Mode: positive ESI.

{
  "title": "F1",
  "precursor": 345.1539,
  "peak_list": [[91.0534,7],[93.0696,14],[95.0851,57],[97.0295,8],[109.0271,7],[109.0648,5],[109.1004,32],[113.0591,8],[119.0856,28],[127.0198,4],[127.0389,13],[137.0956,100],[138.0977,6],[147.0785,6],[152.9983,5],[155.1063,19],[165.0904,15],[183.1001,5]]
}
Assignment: C16H25O8+; most likely C16H24O8 as [M+H]+. No structure assigned. Estimated probability 0.70. Observed at 222 s.
Peaks: 91.0534: C7H7+; 93.0696: C7H9+; 95.0851: C7H11+; 109.0271: C6H5O2+; 109.0648: C7H9O+; 109.1004: C8H13+; 113.0591: C6H9O2+; 119.0856: C9H11+; 127.0389: C6H7O3+; 137.0956: C9H13O+; 155.1063: C9H15O2+ loss of C7H10O6; 165.0904: C10H13O2+ loss of C6H12O6; 183.1001: C10H15O3+ loss of C6H10O5

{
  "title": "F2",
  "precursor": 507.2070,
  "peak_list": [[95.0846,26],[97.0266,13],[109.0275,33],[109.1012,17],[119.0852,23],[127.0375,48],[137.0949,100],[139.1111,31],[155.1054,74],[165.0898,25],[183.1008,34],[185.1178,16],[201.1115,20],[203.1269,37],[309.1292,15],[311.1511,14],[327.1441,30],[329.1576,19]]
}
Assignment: Tentative composition C22H35O13+. Estimated probability 0.54. Observed at 223 s.
Peaks: 95.0846: C7H11+; 109.0275: C6H5O2+; 109.1012: C8H13+; 119.0852: C9H11+; 127.0375: C6H7O3+; 137.0949: C9H13O+; 139.1111: C9H15O+; 155.1054: C9H15O2+; 165.0898: C10H13O2+; 183.1008: C10H15O3+; 201.1115: C10H17O4+; 203.1269: C10H19O4+; 327.1441: C16H23O7+ loss of C6H12O6; 329.1576: C16H25O7+ loss of C6H10O6

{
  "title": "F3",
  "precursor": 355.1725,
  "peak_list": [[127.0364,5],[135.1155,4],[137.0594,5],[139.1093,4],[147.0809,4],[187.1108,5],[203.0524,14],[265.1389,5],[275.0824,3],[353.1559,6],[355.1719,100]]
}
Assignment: Tentative composition C16H28NaO7+. Estimated probability 0.84. Observed at 223 s.
Peaks: 127.0364: C4H8NaO3+; 135.1155: C10H15+; 137.0594: C8H9O2+; 139.1093: C7H16NaO+; 187.1108: C13H15O+ loss of C3H13NaO6; 203.0524: C6H12NaO6+ loss of C10H16O; 265.1389: C13H22NaO4+ loss of C3H6O3; 355.1719: C16H28NaO7+ (precursor)

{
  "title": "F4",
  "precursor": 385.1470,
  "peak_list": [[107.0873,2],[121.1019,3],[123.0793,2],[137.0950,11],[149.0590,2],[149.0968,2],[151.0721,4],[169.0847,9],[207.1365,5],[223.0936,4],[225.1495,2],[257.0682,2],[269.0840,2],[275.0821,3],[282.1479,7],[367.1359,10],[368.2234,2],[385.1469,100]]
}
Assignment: C16H26NaO9+; most likely C16H26O9 as [M+Na]+. No structure assigned. Estimated probability 0.81. Observed at 224 s.
Peaks: 123.0793: C8H11O+; 137.0950: C9H13O+; 149.0590: C9H9O2+; 151.0721: C7H12NaO2+; 169.0847: C9H13O3+; 207.1365: C13H19O2+ loss of C3H7NaO7; 223.0936: C10H16NaO4+ loss of C6H10O5; 269.0840: C9H17O9+ loss of C7H9Na; 367.1359: C16H24NaO8+ loss of H2O; 385.1469: C16H26NaO9+ (precursor)

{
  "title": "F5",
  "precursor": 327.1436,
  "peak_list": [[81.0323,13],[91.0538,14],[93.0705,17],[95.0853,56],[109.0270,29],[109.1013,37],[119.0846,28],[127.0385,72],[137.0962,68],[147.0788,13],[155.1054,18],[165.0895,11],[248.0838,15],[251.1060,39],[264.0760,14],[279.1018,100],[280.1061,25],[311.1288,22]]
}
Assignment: Tentative composition C16H23O7+. Estimated probability 0.88. Observed at 226 s.
Peaks: 81.0323: C5H5O+; 91.0538: C7H7+; 95.0853: C7H11+; 109.0270: C6H5O2+; 109.1013: C8H13+; 119.0846: C9H11+; 127.0385: C6H7O3+; 137.0962: C9H13O+ loss of C7H10O6; 147.0788: C10H11O+ loss of C6H12O6; 155.1054: C9H15O2+ loss of C7H8O5; 165.0895: C10H13O2+ loss of C6H10O5

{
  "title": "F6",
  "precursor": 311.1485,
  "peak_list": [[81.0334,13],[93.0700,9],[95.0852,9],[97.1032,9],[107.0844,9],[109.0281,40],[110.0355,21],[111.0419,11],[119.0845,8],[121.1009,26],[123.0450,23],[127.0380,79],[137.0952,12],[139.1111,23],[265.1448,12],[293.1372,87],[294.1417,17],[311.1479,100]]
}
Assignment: C16H23O6+; most likely C16H22O6 as [M+H]+. No structure assigned. Estimated probability 0.81. Observed at 242 s.
Peaks: 81.0334: C5H5O+; 93.0700: C7H9+; 95.0852: C7H11+; 107.0844: C8H11+; 109.0281: C6H5O2+; 110.0355: C6H6O2+•; 119.0845: C9H11+ loss of C7H12O6; 121.1009: C9H13+ loss of C7H10O6; 127.0380: C6H7O3+ loss of C10H16O3; 137.0952: C9H13O+ loss of C7H10O5; 139.1111: C9H15O+ loss of C7H8O5; 293.1372: C16H21O5+ loss of H2O; 311.1479: C16H23O6+ (precursor)

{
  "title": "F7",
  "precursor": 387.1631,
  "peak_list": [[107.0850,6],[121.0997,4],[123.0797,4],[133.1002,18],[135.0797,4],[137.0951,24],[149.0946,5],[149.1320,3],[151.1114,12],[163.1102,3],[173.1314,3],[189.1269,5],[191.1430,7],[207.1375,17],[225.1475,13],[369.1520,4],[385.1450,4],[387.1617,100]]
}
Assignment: Neutral losses: H2O to 369.1520. Ranked ion formulas (unconfirmed): C18H27O9+ 0.58; C16H28NaO9+ 0.22; C22H27O4S+ 0.16. Top candidate: [M+H]+ of C18H26O9. Assuming C18H27O9+: fragments: 369.1520 C18H25O8+, 225.1475 C13H21O3+, 207.1375 C13H19O2+, 191.1430 C13H19O+, 189.1269 C13H17O+, 173.1314 C13H17+, 163.1102 C11H15O+, 151.1114 C10H15O+, 149.1320 C11H17+, 149.0946 C10H13O+, 137.0951 C9H13O+, 135.0797 C9H11O+, 133.1002 C10H13+, 123.0797 C8H11O+, 121.0997 C9H13+, 107.0850 C8H11+. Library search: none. Observed at 242 s.

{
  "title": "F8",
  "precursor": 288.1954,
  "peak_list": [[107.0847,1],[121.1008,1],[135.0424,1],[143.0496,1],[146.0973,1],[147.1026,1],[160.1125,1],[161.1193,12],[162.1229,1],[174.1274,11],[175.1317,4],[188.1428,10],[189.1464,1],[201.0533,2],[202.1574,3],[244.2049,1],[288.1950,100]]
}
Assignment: Tentative composition C18H26NO2+. Estimated probability 0.80. Observed at 245 s.
Peaks: 107.0847: C8H11+ loss of C10H15NO2; 121.1008: C9H13+ loss of C9H13NO2; 147.1026: C10H13N+•; 161.1193: C11H15N+•; 174.1274: C12H16N+ loss of C6H10O2; 188.1428: C13H18N+ loss of C5H8O2; 202.1574: C14H20N+ loss of C4H6O2; 244.2049: C17H26N+ loss of CO2; 288.1950: C18H26NO2+ (precursor)

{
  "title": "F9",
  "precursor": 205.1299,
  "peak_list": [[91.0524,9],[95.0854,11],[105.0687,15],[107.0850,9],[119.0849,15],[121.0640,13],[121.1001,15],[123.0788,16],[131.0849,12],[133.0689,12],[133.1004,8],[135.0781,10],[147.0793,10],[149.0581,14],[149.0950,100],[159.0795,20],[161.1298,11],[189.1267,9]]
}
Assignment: Low-mass fragments fit 121.1001 C9H13+, 107.0850 C8H11+, 95.0854 C7H11+. Formula: undetermined. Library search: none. Observed at 246 s.

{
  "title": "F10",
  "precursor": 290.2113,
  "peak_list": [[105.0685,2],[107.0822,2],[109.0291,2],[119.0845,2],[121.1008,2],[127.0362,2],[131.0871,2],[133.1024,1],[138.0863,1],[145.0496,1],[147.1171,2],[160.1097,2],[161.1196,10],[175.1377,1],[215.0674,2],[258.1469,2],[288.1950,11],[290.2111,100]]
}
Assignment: Tentative composition C18H28NO2+. Observed at 254 s.

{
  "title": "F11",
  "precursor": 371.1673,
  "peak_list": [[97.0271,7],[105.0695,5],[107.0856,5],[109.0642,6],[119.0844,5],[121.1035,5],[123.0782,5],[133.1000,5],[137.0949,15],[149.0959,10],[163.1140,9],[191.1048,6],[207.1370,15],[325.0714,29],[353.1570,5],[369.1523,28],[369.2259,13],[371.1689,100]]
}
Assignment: Neutral losses: H2O to 353.1570, C6H12O6 to 191.1048. Low-mass fragments fit 149.0959 C10H13O+, 133.1000 C10H13+, 119.0844 C9H11+, 107.0856 C8H11+, 105.0695 C8H9+. Formula: undetermined. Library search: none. Observed at 256 s.

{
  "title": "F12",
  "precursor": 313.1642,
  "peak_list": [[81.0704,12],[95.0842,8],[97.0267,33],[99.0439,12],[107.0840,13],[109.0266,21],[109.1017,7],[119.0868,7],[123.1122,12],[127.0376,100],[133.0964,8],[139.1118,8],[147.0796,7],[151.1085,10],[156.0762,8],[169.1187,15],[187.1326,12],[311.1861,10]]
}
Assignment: C16H25O6+; most likely C16H24O6 as [M+H]+. No structure assigned. Estimated probability 0.77. Observed at 256 s.
Peaks: 81.0704: C6H9+; 95.0842: C7H11+; 99.0439: C5H7O2+; 109.1017: C8H13+; 127.0376: C6H7O3+ loss of C10H18O3; 139.1118: C9H15O+ loss of C7H10O5; 147.0796: C10H11O+ loss of C6H14O5; 187.1326: C10H19O3+ loss of C6H6O3

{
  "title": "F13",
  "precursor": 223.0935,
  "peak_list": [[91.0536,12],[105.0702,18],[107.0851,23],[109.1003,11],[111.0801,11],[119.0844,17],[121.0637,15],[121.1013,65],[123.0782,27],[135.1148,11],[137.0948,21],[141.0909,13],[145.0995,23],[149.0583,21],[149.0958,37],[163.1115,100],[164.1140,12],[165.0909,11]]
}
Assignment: C10H16NaO4+; most likely C10H16O4 as [M+Na]+. No structure assigned. This ion alone may not settle the call. Estimated probability 0.84. Observed at 259 s.
Peaks: 91.0536: C7H7+ loss of C3H9NaO4; 105.0702: C8H9+ loss of C2H7NaO4; 107.0851: C8H11+ loss of C2H5NaO4; 109.1003: C8H13+ loss of C2H3NaO4; 111.0801: C7H11O+ loss of C3H5NaO3; 119.0844: C9H11+ loss of CH5NaO4; 121.0637: C8H9O+ loss of C2H7NaO3; 121.1013: C9H13+ loss of CH3NaO4; 123.0782: C6H12NaO+ loss of C4H4O3; 137.0948: C9H13O+ loss of CH3NaO3; 141.0909: C8H13O2+ loss of C2H3NaO2; 149.0583: C9H9O2+ loss of CH7NaO2; 149.0958: C10H13O+ loss of H3NaO3; 165.0909: C10H13O2+ loss of H3NaO2

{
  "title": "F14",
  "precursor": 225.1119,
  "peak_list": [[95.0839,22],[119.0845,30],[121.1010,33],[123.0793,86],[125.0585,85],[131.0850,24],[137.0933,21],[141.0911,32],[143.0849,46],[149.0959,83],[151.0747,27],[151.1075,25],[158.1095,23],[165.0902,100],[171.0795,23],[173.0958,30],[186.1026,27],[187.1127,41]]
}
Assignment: C12H17O4+; most likely C12H16O4 as [M+H]+. No structure assigned. Estimated probability 0.82. Observed at 265 s.
Peaks: 119.0845: C9H11+ loss of C3H6O4; 121.1010: C9H13+ loss of C3H4O4; 123.0793: C8H11O+ loss of C4H6O3; 125.0585: C7H9O2+ loss of C5H8O2; 131.0850: C10H11+ loss of C2H6O4; 141.0911: C8H13O2+ loss of C4H4O2; 143.0849: C11H11+ loss of CH6O4; 149.0959: C10H13O+ loss of C2H4O3; 151.0747: C9H11O2+ loss of C3H6O2; 165.0902: C10H13O2+ loss of C2H4O2; 171.0795: C12H11O+ loss of 3 H2O

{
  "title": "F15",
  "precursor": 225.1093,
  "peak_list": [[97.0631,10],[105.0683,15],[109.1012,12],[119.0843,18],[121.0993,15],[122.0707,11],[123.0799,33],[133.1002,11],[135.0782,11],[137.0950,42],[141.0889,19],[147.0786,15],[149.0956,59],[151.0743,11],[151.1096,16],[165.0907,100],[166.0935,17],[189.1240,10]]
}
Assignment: Tentative composition C10H18NaO4+. Estimated probability 0.75. Observed at 269 s.
Peaks: 109.1012: C8H13+ loss of C2H5NaO4; 119.0843: C9H11+ loss of CH7NaO4; 123.0799: C8H11O+ loss of C2H7NaO3; 133.1002: C10H13+ loss of H5NaO4; 135.0782: C7H12NaO+ loss of C3H6O3; 137.0950: C9H13O+ loss of CH5NaO3; 141.0889: C6H14NaO2+ loss of C4H4O2; 149.0956: C10H13O+ loss of H5NaO3; 151.0743: C9H11O2+ loss of CH7NaO2; 151.1096: C8H16NaO+ loss of C2H2O3; 165.0907: C10H13O2+ loss of H5NaO2

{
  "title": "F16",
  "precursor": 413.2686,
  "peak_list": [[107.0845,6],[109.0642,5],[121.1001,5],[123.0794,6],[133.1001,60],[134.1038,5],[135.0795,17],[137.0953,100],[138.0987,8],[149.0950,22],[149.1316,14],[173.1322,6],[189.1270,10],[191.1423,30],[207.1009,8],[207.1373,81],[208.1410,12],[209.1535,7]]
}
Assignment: Tentative composition C26H37O4+. Estimated probability 0.70. Observed at 275 s.
Peaks: 107.0845: C8H11+; 109.0642: C7H9O+; 121.1001: C9H13+; 123.0794: C8H11O+; 133.1001: C10H13+; 135.0795: C9H11O+; 137.0953: C9H13O+; 149.0950: C10H13O+; 149.1316: C11H17+; 173.1322: C13H17+; 189.1270: C13H17O+; 191.1423: C13H19O+; 207.1009: C12H15O3+; 207.1373: C13H19O2+; 209.1535: C13H21O2+

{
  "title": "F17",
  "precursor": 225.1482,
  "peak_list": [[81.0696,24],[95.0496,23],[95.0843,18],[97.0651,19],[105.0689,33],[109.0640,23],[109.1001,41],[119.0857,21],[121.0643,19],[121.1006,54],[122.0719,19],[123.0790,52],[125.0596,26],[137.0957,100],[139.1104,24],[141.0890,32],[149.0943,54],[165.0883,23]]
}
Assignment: C13H21O3+; most likely C13H20O3 as [M+H]+. No structure assigned. Estimated probability 0.73. Observed at 277 s.
Peaks: 81.0696: C6H9+ loss of C7H12O3; 95.0496: C6H7O+ loss of C7H14O2; 95.0843: C7H11+ loss of C6H10O3; 97.0651: C6H9O+ loss of C7H12O2; 105.0689: C8H9+ loss of C5H12O3; 109.0640: C7H9O+ loss of C6H12O2; 109.1001: C8H13+ loss of C5H8O3; 119.0857: C9H11+ loss of C4H10O3; 121.0643: C8H9O+ loss of C5H12O2; 121.1006: C9H13+ loss of C4H8O3; 122.0719: C8H10O+•; 123.0790: C8H11O+ loss of C5H10O2; 125.0596: C7H9O2+ loss of C6H12O; 137.0957: C9H13O+ loss of C4H8O2; 139.1104: C9H15O+ loss of C4H6O2

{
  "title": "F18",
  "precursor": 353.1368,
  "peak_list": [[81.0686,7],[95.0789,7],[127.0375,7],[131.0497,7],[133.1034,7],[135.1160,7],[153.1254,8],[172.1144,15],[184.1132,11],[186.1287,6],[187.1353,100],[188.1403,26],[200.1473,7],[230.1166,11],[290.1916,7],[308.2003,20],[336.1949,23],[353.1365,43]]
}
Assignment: Low-mass fragments fit 135.1160 C10H15+. Formula: undetermined. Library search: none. Observed at 279 s.

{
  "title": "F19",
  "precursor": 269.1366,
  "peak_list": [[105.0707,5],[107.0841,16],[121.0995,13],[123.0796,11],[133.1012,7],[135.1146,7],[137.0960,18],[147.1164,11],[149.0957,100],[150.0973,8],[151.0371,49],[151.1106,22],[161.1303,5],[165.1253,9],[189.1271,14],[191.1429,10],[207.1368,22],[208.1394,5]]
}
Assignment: Neutral losses: C6H10O5 to 107.0841. Low-mass fragments fit 149.0957 C10H13O+, 147.1164 C11H15+, 137.0960 C9H13O+, 133.1012 C10H13+, 107.0841 C8H11+. Formula: undetermined. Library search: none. Observed at 283 s.

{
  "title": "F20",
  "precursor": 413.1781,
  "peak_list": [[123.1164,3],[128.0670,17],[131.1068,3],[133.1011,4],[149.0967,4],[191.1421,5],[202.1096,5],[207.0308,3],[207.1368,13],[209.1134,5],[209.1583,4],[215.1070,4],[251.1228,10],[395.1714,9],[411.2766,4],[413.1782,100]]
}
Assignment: Neutral losses: C6H10O5 to 251.1228. Low-mass fragments fit 133.1011 C10H13+, 131.1068 C7H15O2+, 123.1164 C9H15+. Formula: undetermined. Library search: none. Observed at 286 s.

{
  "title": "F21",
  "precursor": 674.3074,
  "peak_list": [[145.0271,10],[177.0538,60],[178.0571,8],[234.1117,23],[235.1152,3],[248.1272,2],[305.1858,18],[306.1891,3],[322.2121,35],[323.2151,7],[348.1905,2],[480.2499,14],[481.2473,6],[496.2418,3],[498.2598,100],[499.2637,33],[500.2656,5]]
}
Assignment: Tentatively N(1),N(5),N(10)-triferuloyl spermidine, COc1cc(C=CC(=O)NCCCCN(CCCNC(=O)C=Cc2ccc(O)c(OC)c2)C(=O)C=Cc2ccc(O)c(OC)c2)ccc1O (C37H43N3O9, [M+H]+). Class: Cinnamic acids and derivatives. Estimated probability 0.53. Observed at 287 s.
Possible structures for C37H43N3O9 [M+H]+ (probability): N(1),N(5),N(10)-triferuloyl spermidine, COc1cc(C=CC(=O)NCCCCN(CCCNC(=O)C=Cc2ccc(O)c(OC)c2)C(=O)C=Cc2ccc(O)c(OC)c2)ccc1O: 0.53; COc1cc(C=CC(=O)C(CCCNCCCN)N(C(=O)C=Cc2ccc(O)c(OC)c2)C(=O)C=Cc2ccc(O)c(OC)c2)ccc1O: 0.04; none of these: 0.43
Peaks: 145.0271: C9H5O2+; 177.0538: C10H9O3+; 234.1117: C13H16NO3+; 305.1858: C17H25N2O3+; 322.2121: C17H28N3O3+; 481.2473: C31H33N2O3+ loss of C6H11NO6

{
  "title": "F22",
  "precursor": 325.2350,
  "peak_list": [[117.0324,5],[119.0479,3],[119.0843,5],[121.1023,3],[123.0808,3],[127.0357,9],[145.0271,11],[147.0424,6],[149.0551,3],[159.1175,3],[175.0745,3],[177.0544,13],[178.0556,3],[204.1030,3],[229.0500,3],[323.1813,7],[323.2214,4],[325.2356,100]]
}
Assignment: Low-mass fragments fit 123.0808 C8H11O+, 119.0843 C9H11+. Formula: undetermined. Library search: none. Observed at 290 s.

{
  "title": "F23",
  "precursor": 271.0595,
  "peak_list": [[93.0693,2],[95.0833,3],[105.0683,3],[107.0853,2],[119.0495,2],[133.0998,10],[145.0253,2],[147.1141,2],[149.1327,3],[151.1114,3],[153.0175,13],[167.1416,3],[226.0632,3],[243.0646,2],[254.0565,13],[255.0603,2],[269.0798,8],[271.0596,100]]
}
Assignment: Ion formula C15H11O5+; adduct and structure open. Observed at 294 s.

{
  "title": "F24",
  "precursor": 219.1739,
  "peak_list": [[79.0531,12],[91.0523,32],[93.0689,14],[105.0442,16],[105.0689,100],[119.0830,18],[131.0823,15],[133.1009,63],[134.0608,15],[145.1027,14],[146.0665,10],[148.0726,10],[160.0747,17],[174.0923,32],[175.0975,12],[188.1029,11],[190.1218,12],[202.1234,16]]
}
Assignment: Ion formula C15H23O+; adduct and structure open. Observed at 296 s.

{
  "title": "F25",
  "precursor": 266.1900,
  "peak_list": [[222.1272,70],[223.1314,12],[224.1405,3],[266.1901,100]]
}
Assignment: Tentative composition C19H24N+. Estimated probability 0.59. Observed at 298 s.
Possible structures for C19H23N [M+H]+ (probability): N,N-diethyl-6,8-dimethyl-9H-fluoren-3-amine, CCN(CC)c1ccc2c(c1)-c1cc(C)cc(C)c1C2: 0.16; none of these: 0.84
Peaks: 222.1272: C16H16N+ loss of C3H8; 266.1901: C19H24N+ (precursor)

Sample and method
Source given for the study: food metagenome
MS platform: maXis
Preparation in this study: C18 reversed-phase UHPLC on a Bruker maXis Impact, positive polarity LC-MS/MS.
Material: Raw Honey
Method: maXis Impact C18 RP-UHPLC positive mode
Setting: food
Title: GFOP CMI workshop test data
Accession: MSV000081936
